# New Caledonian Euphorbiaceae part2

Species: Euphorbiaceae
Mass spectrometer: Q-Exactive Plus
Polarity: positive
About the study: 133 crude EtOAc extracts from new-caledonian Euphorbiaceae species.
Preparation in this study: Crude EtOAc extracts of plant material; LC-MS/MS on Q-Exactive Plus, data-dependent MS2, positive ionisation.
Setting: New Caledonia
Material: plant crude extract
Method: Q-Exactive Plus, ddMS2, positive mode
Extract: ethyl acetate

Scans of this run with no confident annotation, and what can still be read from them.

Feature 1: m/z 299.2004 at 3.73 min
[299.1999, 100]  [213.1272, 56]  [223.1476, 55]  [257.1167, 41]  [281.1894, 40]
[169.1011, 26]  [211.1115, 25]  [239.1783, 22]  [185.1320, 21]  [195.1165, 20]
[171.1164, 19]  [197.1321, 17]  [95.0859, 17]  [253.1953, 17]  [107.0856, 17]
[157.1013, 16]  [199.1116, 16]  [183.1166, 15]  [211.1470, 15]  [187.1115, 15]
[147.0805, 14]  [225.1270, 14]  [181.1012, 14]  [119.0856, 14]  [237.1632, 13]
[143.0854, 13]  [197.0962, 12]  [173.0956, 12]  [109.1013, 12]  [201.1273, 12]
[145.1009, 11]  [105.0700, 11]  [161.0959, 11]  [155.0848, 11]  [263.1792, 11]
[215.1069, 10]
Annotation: By mass alone: 169.1011 C13H13+, 161.0959 C11H13O+, 157.1013 C12H13+, 143.0854 C11H11+, 119.0856 C9H11+, 109.1013 C8H13+, 107.0856 C8H11+, 105.0700 C8H9+, 95.0859 C7H11+.

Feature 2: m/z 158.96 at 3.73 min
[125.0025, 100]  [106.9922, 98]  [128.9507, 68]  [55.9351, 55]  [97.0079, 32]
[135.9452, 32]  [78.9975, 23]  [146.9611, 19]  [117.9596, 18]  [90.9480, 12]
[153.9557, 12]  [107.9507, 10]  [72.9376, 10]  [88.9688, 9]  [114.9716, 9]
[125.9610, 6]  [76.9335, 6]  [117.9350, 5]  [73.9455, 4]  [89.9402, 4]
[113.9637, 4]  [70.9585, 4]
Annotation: Likely inorganic or metal-containing ion. Confidence 0.80.

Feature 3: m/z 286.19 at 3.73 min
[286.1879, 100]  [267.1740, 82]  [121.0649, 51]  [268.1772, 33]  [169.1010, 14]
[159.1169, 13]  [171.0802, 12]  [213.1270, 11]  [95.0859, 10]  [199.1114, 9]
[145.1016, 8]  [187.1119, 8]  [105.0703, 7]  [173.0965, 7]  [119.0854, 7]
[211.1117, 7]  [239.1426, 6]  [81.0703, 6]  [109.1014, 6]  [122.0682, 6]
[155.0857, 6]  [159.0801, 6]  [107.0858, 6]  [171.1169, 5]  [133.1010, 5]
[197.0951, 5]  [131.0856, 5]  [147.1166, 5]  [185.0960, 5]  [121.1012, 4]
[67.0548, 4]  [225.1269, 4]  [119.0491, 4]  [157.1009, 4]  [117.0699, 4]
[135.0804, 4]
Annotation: By mass alone: 171.1169 C13H15+, 171.0802 C12H11O+, 169.1010 C13H13+, 159.1169 C12H15+, 155.0857 C12H11+, 147.1166 C11H15+, 145.1016 C11H13+, 135.0804 C9H11O+, 133.1010 C10H13+, 131.0856 C10H11+, 121.1012 C9H13+, 121.0649 C8H9O+, 119.0854 C9H11+, 117.0699 C9H9+, 109.1014 C8H13+, 107.0858 C8H11+, 105.0703 C8H9+, 95.0859 C7H11+, 81.0703 C6H9+, 67.0548 C5H7+.

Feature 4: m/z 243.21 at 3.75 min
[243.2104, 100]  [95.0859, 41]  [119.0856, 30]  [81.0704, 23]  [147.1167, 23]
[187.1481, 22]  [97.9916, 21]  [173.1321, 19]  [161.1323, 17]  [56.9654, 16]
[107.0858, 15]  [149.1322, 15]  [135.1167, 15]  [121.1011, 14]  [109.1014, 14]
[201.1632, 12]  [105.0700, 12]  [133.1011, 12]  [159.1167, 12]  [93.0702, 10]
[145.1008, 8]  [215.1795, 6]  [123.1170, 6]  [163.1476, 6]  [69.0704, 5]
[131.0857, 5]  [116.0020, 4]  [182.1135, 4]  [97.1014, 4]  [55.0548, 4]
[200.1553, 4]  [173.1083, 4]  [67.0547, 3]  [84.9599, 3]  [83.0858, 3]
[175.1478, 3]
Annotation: By mass alone: 161.1323 C12H17+, 159.1167 C12H15+, 147.1167 C11H15+, 135.1167 C10H15+, 133.1011 C10H13+, 131.0857 C10H11+, 123.1170 C9H15+, 121.1011 C9H13+, 119.0856 C9H11+, 109.1014 C8H13+, 107.0858 C8H11+, 105.0700 C8H9+, 97.1014 C7H13+, 95.0859 C7H11+, 93.0702 C7H9+, 83.0858 C6H11+, 81.0704 C6H9+, 69.0704 C5H9+, 67.0547 C5H7+, 55.0548 C4H7+.

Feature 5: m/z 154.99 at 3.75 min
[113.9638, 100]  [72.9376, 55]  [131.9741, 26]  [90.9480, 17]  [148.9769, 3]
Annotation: Likely inorganic or metal-containing ion. Confidence 0.80.

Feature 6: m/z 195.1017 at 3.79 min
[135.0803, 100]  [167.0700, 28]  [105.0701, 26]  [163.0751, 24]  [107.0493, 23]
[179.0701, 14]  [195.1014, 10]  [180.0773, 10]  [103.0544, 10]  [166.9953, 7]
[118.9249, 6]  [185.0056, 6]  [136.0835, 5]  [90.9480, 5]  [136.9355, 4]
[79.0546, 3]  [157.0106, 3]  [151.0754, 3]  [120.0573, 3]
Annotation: By mass alone: 135.0803 C9H11O+, 107.0493 C7H7O+, 105.0701 C8H9+, 103.0544 C8H7+.

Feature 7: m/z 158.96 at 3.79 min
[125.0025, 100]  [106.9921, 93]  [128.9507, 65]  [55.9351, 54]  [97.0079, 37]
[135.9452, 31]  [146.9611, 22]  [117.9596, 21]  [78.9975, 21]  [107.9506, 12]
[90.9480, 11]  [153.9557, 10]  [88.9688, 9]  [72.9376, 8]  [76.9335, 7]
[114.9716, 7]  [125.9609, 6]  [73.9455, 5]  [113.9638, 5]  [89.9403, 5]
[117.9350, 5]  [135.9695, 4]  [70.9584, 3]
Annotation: Likely inorganic or metal-containing ion. Confidence 0.80.

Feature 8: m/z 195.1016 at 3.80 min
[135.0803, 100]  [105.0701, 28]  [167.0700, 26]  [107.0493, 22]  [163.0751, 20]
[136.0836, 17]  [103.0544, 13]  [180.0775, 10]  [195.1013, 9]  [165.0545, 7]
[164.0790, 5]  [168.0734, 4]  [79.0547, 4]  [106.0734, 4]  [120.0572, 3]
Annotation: By mass alone: 135.0803 C9H11O+, 107.0493 C7H7O+, 105.0701 C8H9+, 103.0544 C8H7+.

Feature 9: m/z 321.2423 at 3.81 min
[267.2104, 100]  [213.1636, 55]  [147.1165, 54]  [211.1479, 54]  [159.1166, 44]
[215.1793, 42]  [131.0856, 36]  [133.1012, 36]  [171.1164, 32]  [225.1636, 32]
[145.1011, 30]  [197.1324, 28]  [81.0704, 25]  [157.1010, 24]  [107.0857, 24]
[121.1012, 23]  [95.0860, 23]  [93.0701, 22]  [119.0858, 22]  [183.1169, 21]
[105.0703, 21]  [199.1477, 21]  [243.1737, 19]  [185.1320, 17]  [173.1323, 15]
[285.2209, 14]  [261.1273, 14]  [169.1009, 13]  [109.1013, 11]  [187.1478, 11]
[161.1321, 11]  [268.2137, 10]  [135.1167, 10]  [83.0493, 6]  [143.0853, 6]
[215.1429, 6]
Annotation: By mass alone: 173.1323 C13H17+, 159.1166 C12H15+, 145.1011 C11H13+, 135.1167 C10H15+, 133.1012 C10H13+, 131.0856 C10H11+, 121.1012 C9H13+, 119.0858 C9H11+, 109.1013 C8H13+, 107.0857 C8H11+, 105.0703 C8H9+, 95.0860 C7H11+, 93.0701 C7H9+, 83.0493 C5H7O+, 81.0704 C6H9+.

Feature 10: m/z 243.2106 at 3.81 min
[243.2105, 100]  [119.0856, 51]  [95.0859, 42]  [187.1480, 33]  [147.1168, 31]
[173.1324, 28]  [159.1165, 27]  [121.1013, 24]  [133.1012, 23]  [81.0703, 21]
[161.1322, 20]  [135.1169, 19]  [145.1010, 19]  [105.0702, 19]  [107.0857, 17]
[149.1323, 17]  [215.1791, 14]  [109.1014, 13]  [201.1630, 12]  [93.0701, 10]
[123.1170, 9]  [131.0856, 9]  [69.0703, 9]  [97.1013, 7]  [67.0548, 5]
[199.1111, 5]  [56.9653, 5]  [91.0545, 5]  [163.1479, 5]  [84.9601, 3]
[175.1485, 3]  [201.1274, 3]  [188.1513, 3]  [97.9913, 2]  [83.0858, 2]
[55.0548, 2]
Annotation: By mass alone: 173.1324 C13H17+, 163.1479 C12H19+, 149.1323 C11H17+, 147.1168 C11H15+, 145.1010 C11H13+, 135.1169 C10H15+, 133.1012 C10H13+, 131.0856 C10H11+, 123.1170 C9H15+, 121.1013 C9H13+, 119.0856 C9H11+, 109.1014 C8H13+, 107.0857 C8H11+, 105.0702 C8H9+, 97.1013 C7H13+, 95.0859 C7H11+, 93.0701 C7H9+, 91.0545 C7H7+, 81.0703 C6H9+, 69.0703 C5H9+, 67.0548 C5H7+.

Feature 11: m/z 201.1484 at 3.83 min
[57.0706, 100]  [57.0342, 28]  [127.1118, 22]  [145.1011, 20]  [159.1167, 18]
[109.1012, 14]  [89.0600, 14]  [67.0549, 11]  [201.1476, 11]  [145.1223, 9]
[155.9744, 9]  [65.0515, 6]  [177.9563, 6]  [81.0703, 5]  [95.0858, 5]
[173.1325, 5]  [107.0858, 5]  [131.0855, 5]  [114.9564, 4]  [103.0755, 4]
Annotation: By mass alone: 145.1223 C8H17O2+, 127.1118 C8H15O+, 109.1012 C8H13+, 95.0858 C7H11+, 89.0600 C4H9O2+, 81.0703 C6H9+.

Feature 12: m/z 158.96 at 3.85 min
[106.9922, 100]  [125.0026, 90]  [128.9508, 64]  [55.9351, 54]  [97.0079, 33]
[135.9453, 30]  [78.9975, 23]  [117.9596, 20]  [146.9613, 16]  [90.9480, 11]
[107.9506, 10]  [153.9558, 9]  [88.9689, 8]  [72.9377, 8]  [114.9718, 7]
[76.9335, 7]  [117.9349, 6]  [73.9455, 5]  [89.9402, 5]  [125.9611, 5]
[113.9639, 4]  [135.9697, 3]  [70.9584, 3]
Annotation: Likely inorganic or metal-containing ion. Confidence 0.80.

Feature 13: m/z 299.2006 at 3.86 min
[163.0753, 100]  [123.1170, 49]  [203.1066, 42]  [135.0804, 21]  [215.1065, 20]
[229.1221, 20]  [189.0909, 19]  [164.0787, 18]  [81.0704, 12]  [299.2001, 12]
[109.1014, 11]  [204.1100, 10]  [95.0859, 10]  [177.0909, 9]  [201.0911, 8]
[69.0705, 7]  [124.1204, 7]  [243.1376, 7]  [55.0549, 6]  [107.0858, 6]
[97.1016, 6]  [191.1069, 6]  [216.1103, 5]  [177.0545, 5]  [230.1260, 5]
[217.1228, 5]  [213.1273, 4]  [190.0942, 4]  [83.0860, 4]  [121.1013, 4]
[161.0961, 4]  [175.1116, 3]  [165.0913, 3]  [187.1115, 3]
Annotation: By mass alone: 135.0804 C9H11O+, 123.1170 C9H15+, 109.1014 C8H13+, 107.0858 C8H11+, 97.1016 C7H13+, 95.0859 C7H11+, 81.0704 C6H9+, 69.0705 C5H9+.

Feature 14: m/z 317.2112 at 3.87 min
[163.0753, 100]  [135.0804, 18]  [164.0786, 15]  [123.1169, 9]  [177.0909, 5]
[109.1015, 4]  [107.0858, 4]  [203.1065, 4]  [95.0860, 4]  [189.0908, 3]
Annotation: By mass alone: 135.0804 C9H11O+, 123.1169 C9H15+.

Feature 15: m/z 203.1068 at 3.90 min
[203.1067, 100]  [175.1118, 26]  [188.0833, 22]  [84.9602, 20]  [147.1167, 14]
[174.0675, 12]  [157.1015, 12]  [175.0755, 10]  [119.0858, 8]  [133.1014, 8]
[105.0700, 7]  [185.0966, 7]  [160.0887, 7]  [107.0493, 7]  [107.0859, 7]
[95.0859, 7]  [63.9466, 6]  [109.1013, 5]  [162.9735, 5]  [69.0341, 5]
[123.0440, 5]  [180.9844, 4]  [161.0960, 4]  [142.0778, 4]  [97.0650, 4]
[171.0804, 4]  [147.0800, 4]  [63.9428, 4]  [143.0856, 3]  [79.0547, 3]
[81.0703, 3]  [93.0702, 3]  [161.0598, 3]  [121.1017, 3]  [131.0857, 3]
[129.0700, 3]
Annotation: By mass alone: 161.0960 C11H13O+, 157.1015 C12H13+, 147.1167 C11H15+, 143.0856 C11H11+, 133.1014 C10H13+, 131.0857 C10H11+, 129.0700 C10H9+, 123.0440 C7H7O2+, 121.1017 C9H13+, 119.0858 C9H11+, 109.1013 C8H13+, 107.0859 C8H11+, 107.0493 C7H7O+, 105.0700 C8H9+, 97.0650 C6H9O+, 95.0859 C7H11+, 93.0702 C7H9+, 81.0703 C6H9+, 79.0547 C6H7+.

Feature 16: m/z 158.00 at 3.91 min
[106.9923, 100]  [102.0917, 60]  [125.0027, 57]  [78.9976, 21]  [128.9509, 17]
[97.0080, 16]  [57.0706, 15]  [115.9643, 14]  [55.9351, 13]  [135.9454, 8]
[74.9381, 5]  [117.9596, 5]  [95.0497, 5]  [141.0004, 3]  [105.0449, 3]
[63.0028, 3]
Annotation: Likely inorganic or metal-containing ion. This scan alone may not settle the call. Confidence 0.78.
